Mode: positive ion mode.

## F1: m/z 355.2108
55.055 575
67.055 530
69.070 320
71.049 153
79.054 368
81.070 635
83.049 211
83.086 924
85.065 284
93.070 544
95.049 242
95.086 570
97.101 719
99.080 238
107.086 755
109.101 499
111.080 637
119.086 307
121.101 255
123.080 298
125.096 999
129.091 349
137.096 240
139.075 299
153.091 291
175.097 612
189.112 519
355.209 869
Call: Tentative formulas, best first: C19H31O6+ 0.87. Under C19H31O6+: fragment formulas: 189.112 C9H17O4+, 175.097 C8H15O4+, 153.091 C9H13O2+, 139.075 C8H11O2+, 137.096 C9H13O+, 129.091 C7H13O2+, 119.086 C9H11+, 111.080 C7H11O+, 109.101 C8H13+, 107.086 C8H11+, 99.080 C6H11O+, 97.101 C7H13+, 95.086 C7H11+, 95.049 C6H7O+, 93.070 C7H9+, 85.065 C5H9O+, 83.086 C6H11+, 83.049 C5H7O+, 81.070 C6H9+, 79.054 C6H7+, 71.049 C4H7O+, 69.070 C5H9+, 67.055 C5H7+, 55.055 C4H7+. RT = 5.1 min

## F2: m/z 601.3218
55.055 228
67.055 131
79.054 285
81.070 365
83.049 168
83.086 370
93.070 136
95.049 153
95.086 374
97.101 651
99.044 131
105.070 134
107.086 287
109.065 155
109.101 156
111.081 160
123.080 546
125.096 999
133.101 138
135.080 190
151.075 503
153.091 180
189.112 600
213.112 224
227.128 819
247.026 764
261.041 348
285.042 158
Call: Low-mass fragments fit 135.080 C9H11O+, 111.081 C7H11O+, 109.101 C8H13+, 109.065 C7H9O+, 107.086 C8H11+, 105.070 C8H9+, 99.044 C5H7O2+, 97.101 C7H13+, 95.086 C7H11+, 95.049 C6H7O+, 93.070 C7H9+, 83.086 C6H11+, 83.049 C5H7O+, 81.070 C6H9+, 79.054 C6H7+, 67.055 C5H7+, 55.055 C4H7+. RT = 5.0 min

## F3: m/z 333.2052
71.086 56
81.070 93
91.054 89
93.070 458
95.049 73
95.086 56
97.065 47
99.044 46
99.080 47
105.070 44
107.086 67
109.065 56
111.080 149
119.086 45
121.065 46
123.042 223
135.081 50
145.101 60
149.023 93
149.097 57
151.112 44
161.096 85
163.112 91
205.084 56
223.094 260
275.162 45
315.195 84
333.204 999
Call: Best ion formula, uncertain: C18H30NaO4+. RT = 5.1 min.
Fragment ions: 71.086 = C5H11+; 81.070 = C6H9+; 91.054 = C7H7+; 93.070 = C7H9+; 95.049 = C6H7O+; 95.086 = C7H11+; 97.065 = C6H9O+; 99.044 = C5H7O2+; 99.080 = C6H11O+; 105.070 = C8H9+; 107.086 = C8H11+; 109.065 = C7H9O+; 111.080 = C7H11O+; 119.086 = C9H11+; 121.065 = C8H9O+; 123.042 = C5H8NaO2+; 135.081 = C9H11O+; 145.101 = C11H13+; 149.097 = C10H13O+; 151.112 = C10H15O+; 161.096 = C11H13O+; 163.112 = C11H15O+; 205.084 = C10H14NaO3+; 223.094 = C10H16NaO4+; 275.162 = C15H24NaO3+ (C3H6O lost); 333.204 = C18H30NaO4+ precursor

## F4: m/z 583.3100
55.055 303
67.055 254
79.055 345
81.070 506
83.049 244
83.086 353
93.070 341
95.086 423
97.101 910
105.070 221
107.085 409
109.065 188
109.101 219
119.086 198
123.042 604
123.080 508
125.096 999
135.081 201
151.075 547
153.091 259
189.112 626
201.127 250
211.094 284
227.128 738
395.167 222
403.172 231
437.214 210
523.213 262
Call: Low-mass fragments fit 135.081 C9H11O+, 119.086 C9H11+, 109.101 C8H13+, 109.065 C7H9O+, 107.085 C8H11+, 105.070 C8H9+, 97.101 C7H13+, 95.086 C7H11+, 93.070 C7H9+, 83.086 C6H11+, 83.049 C5H7O+, 81.070 C6H9+, 79.055 C6H7+, 67.055 C5H7+, 55.055 C4H7+. RT = 5.0 min

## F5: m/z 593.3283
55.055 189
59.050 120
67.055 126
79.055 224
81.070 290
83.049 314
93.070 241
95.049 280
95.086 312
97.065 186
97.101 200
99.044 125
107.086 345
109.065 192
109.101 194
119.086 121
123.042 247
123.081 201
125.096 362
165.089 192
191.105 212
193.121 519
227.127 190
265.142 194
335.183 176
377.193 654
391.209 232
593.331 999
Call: Low-mass fragments fit 119.086 C9H11+, 109.101 C8H13+, 109.065 C7H9O+, 107.086 C8H11+, 99.044 C5H7O2+, 97.101 C7H13+, 97.065 C6H9O+, 95.086 C7H11+, 95.049 C6H7O+, 93.070 C7H9+, 83.049 C5H7O+, 81.070 C6H9+, 79.055 C6H7+, 67.055 C5H7+, 59.050 C3H7O+, 55.055 C4H7+. Tentative formulas, best first: C30H50NaO10+ 0.27. RT = 5.1 min

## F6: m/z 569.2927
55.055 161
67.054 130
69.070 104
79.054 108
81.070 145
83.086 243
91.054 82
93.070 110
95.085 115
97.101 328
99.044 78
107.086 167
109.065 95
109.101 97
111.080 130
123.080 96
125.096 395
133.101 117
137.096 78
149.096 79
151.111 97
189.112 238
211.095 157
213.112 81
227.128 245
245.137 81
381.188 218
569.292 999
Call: Best ion formula, uncertain: C27H46NaO11+. RT = 5.1 min.
Fragment ions: 55.055 = C4H7+; 67.054 = C5H7+; 69.070 = C5H9+; 79.054 = C6H7+; 81.070 = C6H9+; 83.086 = C6H11+; 91.054 = C7H7+; 93.070 = C7H9+; 95.085 = C7H11+; 97.101 = C7H13+; 99.044 = C5H7O2+; 107.086 = C8H11+; 109.065 = C7H9O+; 109.101 = C8H13+; 111.080 = C7H11O+; 137.096 = C9H13O+; 149.096 = C10H13O+; 151.111 = C10H15O+; 189.112 = C9H17O4+; 211.095 = C9H16NaO4+; 213.112 = C11H17O4+; 227.128 = C12H19O4+; 245.137 = C10H22NaO5+; 381.188 = C18H30NaO7+; 569.292 = C27H46NaO11+ precursor

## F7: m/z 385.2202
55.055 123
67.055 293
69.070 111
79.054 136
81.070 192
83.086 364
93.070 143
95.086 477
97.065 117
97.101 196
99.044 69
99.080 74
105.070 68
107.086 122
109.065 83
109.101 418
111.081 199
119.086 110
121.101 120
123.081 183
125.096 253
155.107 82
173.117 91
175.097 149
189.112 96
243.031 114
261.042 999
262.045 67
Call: Low-mass fragments fit 155.107 C9H15O2+, 119.086 C9H11+, 111.081 C7H11O+, 109.101 C8H13+, 109.065 C7H9O+, 107.086 C8H11+, 105.070 C8H9+, 99.080 C6H11O+, 99.044 C5H7O2+, 97.101 C7H13+, 97.065 C6H9O+, 95.086 C7H11+, 93.070 C7H9+, 83.086 C6H11+, 81.070 C6H9+, 79.054 C6H7+, 69.070 C5H9+, 67.055 C5H7+, 55.055 C4H7+. RT = 5.0 min

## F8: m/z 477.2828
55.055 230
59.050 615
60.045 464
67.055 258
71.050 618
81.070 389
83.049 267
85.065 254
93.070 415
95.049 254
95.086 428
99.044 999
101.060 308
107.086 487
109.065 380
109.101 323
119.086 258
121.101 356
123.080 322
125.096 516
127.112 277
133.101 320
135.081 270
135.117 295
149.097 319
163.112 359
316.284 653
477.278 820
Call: Low-mass fragments fit 163.112 C11H15O+, 149.097 C10H13O+, 135.117 C10H15+, 135.081 C9H11O+, 127.112 C8H15O+, 119.086 C9H11+, 109.101 C8H13+, 109.065 C7H9O+, 107.086 C8H11+, 101.060 C5H9O2+, 99.044 C5H7O2+, 95.086 C7H11+, 95.049 C6H7O+, 93.070 C7H9+, 85.065 C5H9O+, 83.049 C5H7O+, 81.070 C6H9+, 71.050 C4H7O+, 67.055 C5H7+, 60.045 C2H6NO+, 59.050 C3H7O+, 55.055 C4H7+. RT = 5.1 min

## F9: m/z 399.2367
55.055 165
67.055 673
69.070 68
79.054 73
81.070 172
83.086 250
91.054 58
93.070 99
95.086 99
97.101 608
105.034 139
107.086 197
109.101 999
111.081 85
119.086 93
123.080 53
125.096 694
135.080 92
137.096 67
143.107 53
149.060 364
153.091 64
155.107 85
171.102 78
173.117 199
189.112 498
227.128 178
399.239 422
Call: Likely formula C21H34O7 ([M+H]+, ion C21H35O7+). RT = 5.1 min.
Fragment ions: 55.055 = C4H7+; 67.055 = C5H7+; 69.070 = C5H9+; 79.054 = C6H7+; 81.070 = C6H9+; 83.086 = C6H11+; 91.054 = C7H7+; 93.070 = C7H9+; 95.086 = C7H11+; 97.101 = C7H13+; 105.034 = C7H5O+; 107.086 = C8H11+; 109.101 = C8H13+; 111.081 = C7H11O+; 119.086 = C9H11+; 135.080 = C9H11O+; 137.096 = C9H13O+; 143.107 = C8H15O2+; 149.060 = C9H9O2+; 153.091 = C9H13O2+; 155.107 = C9H15O2+; 171.102 = C9H15O3+; 173.117 = C9H17O3+; 189.112 = C9H17O4+; 227.128 = C12H19O4+; 399.239 = C21H35O7+ precursor

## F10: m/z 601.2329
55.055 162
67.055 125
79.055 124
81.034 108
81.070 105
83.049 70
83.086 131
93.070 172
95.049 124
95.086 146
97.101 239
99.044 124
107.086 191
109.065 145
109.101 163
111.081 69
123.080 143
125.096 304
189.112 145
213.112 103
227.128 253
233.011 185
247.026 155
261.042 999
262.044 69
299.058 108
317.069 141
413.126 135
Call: Low-mass fragments fit 111.081 C7H11O+, 109.101 C8H13+, 109.065 C7H9O+, 107.086 C8H11+, 99.044 C5H7O2+, 97.101 C7H13+, 95.086 C7H11+, 95.049 C6H7O+, 93.070 C7H9+, 83.086 C6H11+, 83.049 C5H7O+, 81.070 C6H9+, 81.034 C5H5O+, 79.055 C6H7+, 67.055 C5H7+, 55.055 C4H7+. Tentative formulas, best first: C37H33N2O6+ 0.20. RT = 5.1 min

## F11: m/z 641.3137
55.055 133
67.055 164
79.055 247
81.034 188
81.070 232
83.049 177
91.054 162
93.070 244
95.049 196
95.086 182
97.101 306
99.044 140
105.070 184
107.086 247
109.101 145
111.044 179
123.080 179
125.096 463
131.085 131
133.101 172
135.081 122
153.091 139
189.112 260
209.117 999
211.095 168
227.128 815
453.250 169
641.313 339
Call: Likely formula C30H50O13 ([M+Na]+, ion C30H50NaO13+). Another ion of the same compound would help confirm this. RT = 5.0 min.
Fragment ions: 55.055 = C4H7+; 67.055 = C5H7+; 79.055 = C6H7+; 81.034 = C5H5O+; 81.070 = C6H9+; 83.049 = C5H7O+; 91.054 = C7H7+; 93.070 = C7H9+; 95.049 = C6H7O+; 95.086 = C7H11+; 97.101 = C7H13+; 99.044 = C5H7O2+; 105.070 = C8H9+; 107.086 = C8H11+; 109.101 = C8H13+; 111.044 = C6H7O2+; 131.085 = C10H11+; 135.081 = C9H11O+; 153.091 = C9H13O2+; 189.112 = C9H17O4+; 209.117 = C12H17O3+; 211.095 = C9H16NaO4+; 227.128 = C12H19O4+; 453.250 = C24H37O8+; 641.313 = C30H50NaO13+ precursor

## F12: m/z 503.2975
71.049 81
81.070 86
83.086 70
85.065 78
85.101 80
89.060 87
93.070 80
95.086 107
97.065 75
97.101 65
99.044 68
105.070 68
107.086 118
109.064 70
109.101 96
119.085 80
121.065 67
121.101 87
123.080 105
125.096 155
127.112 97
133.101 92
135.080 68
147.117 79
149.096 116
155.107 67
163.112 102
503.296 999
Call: Low-mass fragments fit 163.112 C11H15O+, 155.107 C9H15O2+, 149.096 C10H13O+, 147.117 C11H15+, 127.112 C8H15O+, 121.065 C8H9O+, 119.085 C9H11+, 109.101 C8H13+, 107.086 C8H11+, 105.070 C8H9+, 99.044 C5H7O2+, 97.101 C7H13+, 97.065 C6H9O+, 95.086 C7H11+, 93.070 C7H9+, 89.060 C4H9O2+, 85.101 C6H13+, 85.065 C5H9O+, 83.086 C6H11+, 81.070 C6H9+, 71.049 C4H7O+. Tentative formulas, best first: C29H43O7+ 0.25; C27H44NaO7+ 0.14. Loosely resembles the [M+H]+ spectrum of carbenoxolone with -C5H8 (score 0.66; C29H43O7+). RT = 5.1 min

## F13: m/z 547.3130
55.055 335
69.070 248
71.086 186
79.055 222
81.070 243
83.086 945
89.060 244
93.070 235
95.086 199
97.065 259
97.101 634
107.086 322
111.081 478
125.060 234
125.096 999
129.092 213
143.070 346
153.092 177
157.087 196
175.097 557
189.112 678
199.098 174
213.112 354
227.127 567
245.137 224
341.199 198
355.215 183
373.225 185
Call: Best ion formula, uncertain: C27H47O11+. RT = 5.1 min.
Fragment ions: 55.055 = C4H7+; 69.070 = C5H9+; 71.086 = C5H11+; 79.055 = C6H7+; 81.070 = C6H9+; 83.086 = C6H11+; 89.060 = C4H9O2+; 93.070 = C7H9+; 95.086 = C7H11+; 97.065 = C6H9O+; 97.101 = C7H13+; 107.086 = C8H11+; 111.081 = C7H11O+; 125.060 = C7H9O2+; 129.092 = C7H13O2+; 143.070 = C7H11O3+; 153.092 = C9H13O2+; 157.087 = C8H13O3+; 175.097 = C8H15O4+; 189.112 = C9H17O4+; 213.112 = C11H17O4+; 227.127 = C12H19O4+

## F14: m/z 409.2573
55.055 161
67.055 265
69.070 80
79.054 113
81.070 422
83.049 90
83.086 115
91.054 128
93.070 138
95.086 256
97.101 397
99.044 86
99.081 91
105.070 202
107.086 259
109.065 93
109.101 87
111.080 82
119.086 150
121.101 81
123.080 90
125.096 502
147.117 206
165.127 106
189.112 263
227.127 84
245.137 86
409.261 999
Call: Best ion formula, uncertain: C23H37O6+. Another ion of the same compound would help confirm this. RT = 5.1 min.
Fragment ions: 55.055 = C4H7+; 67.055 = C5H7+; 69.070 = C5H9+; 79.054 = C6H7+; 81.070 = C6H9+; 83.049 = C5H7O+; 83.086 = C6H11+; 91.054 = C7H7+; 93.070 = C7H9+; 95.086 = C7H11+; 97.101 = C7H13+; 99.044 = C5H7O2+; 99.081 = C6H11O+; 105.070 = C8H9+; 107.086 = C8H11+; 109.065 = C7H9O+; 109.101 = C8H13+; 111.080 = C7H11O+; 119.086 = C9H11+; 147.117 = C11H15+; 165.127 = C11H17O+; 189.112 = C9H17O4+; 409.261 = C23H37O6+ precursor

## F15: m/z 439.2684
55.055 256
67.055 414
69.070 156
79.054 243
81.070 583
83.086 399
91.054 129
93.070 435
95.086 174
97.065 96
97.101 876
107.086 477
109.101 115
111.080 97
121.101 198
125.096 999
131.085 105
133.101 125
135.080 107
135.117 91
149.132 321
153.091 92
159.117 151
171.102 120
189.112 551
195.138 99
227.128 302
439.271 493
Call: Best ion formula, uncertain: C24H39O7+. RT = 5.1 min.
Fragment ions: 55.055 = C4H7+; 67.055 = C5H7+; 69.070 = C5H9+; 79.054 = C6H7+; 81.070 = C6H9+; 83.086 = C6H11+; 91.054 = C7H7+; 93.070 = C7H9+; 95.086 = C7H11+; 97.065 = C6H9O+; 97.101 = C7H13+; 107.086 = C8H11+; 109.101 = C8H13+; 111.080 = C7H11O+; 131.085 = C10H11+; 135.080 = C9H11O+; 135.117 = C10H15+; 149.132 = C11H17+; 153.091 = C9H13O2+; 159.117 = C12H15+; 171.102 = C9H15O3+; 189.112 = C9H17O4+; 195.138 = C12H19O2+; 227.128 = C12H19O4+; 439.271 = C24H39O7+ precursor

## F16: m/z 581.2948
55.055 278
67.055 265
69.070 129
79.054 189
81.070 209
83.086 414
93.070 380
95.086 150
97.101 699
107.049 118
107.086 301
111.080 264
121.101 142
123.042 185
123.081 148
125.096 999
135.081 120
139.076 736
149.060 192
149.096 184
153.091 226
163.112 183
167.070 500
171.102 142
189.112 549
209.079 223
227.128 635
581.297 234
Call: Tentative formulas, best first: C30H45O11+ 0.85. Under C30H45O11+: fragment formulas: 227.128 C12H19O4+, 189.112 C9H17O4+, 171.102 C9H15O3+, 167.070 C9H11O3+, 163.112 C11H15O+, 153.091 C9H13O2+, 149.096 C10H13O+, 149.060 C9H9O2+, 139.076 C8H11O2+, 135.081 C9H11O+, 111.080 C7H11O+, 107.086 C8H11+, 107.049 C7H7O+, 97.101 C7H13+, 95.086 C7H11+, 93.070 C7H9+, 83.086 C6H11+, 81.070 C6H9+, 79.054 C6H7+, 69.070 C5H9+, 67.055 C5H7+, 55.055 C4H7+. RT = 5.1 min

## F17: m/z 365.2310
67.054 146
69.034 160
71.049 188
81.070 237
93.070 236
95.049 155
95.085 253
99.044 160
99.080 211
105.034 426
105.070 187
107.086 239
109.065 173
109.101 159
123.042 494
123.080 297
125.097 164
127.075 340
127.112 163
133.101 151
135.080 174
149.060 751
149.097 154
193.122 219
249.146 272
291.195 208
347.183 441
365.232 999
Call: Best ion formula, uncertain: C19H34NaO5+. Another ion of the same compound would help confirm this. RT = 5.1 min.
Fragment ions: 67.054 = C5H7+; 69.034 = C4H5O+; 71.049 = C4H7O+; 81.070 = C6H9+; 93.070 = C7H9+; 95.049 = C6H7O+; 95.085 = C7H11+; 99.044 = C5H7O2+; 99.080 = C6H11O+; 105.034 = C7H5O+; 105.070 = C8H9+; 107.086 = C8H11+; 109.065 = C7H9O+; 109.101 = C8H13+; 123.042 = C5H8NaO2+; 127.075 = C7H11O2+; 127.112 = C8H15O+; 135.080 = C9H11O+; 149.060 = C9H9O2+; 149.097 = C10H13O+; 193.122 = C12H17O2+; 249.146 = C13H22NaO3+; 291.195 = C18H27O3+ (CH7NaO2 lost); 365.232 = C19H34NaO5+ precursor

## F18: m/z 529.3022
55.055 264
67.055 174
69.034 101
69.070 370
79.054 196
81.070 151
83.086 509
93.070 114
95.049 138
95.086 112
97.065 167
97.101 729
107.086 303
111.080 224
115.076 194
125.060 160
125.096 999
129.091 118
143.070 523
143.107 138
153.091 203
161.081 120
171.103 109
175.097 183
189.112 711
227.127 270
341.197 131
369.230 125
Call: Best ion formula, uncertain: C27H45O10+. Another ion of the same compound would help confirm this. RT = 5.1 min.
Fragment ions: 55.055 = C4H7+; 67.055 = C5H7+; 69.034 = C4H5O+; 69.070 = C5H9+; 79.054 = C6H7+; 81.070 = C6H9+; 83.086 = C6H11+; 93.070 = C7H9+; 95.049 = C6H7O+; 95.086 = C7H11+; 97.065 = C6H9O+; 97.101 = C7H13+; 107.086 = C8H11+; 111.080 = C7H11O+; 115.076 = C6H11O2+; 125.060 = C7H9O2+; 129.091 = C7H13O2+; 143.070 = C7H11O3+; 143.107 = C8H15O2+; 153.091 = C9H13O2+; 161.081 = C7H13O4+; 171.103 = C9H15O3+; 175.097 = C8H15O4+; 189.112 = C9H17O4+; 227.127 = C12H19O4+; 341.197 = C18H29O6+

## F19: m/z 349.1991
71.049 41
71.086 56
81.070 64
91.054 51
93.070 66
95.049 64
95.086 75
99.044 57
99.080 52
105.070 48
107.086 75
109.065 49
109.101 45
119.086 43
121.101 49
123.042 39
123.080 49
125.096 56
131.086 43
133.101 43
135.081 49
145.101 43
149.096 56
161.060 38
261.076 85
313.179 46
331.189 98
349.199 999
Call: Best ion formula, uncertain: C18H30NaO5+. Another ion of the same compound would help confirm this. RT = 5.1 min.
Fragment ions: 71.049 = C4H7O+; 71.086 = C5H11+; 81.070 = C6H9+; 91.054 = C7H7+; 93.070 = C7H9+; 95.049 = C6H7O+; 95.086 = C7H11+; 99.044 = C5H7O2+; 99.080 = C6H11O+; 105.070 = C8H9+; 107.086 = C8H11+; 109.065 = C7H9O+; 109.101 = C8H13+; 119.086 = C9H11+; 123.042 = C5H8NaO2+; 131.086 = C10H11+; 135.081 = C9H11O+; 145.101 = C11H13+; 149.096 = C10H13O+; 161.060 = C10H9O2+; 331.189 = C18H28NaO4+ (H2O lost); 349.199 = C18H30NaO5+ precursor

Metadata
Mass spectrometer: Q Exactive
Method: C18 RP-UHPLC Q Exactive positive
Run type: blank
Project: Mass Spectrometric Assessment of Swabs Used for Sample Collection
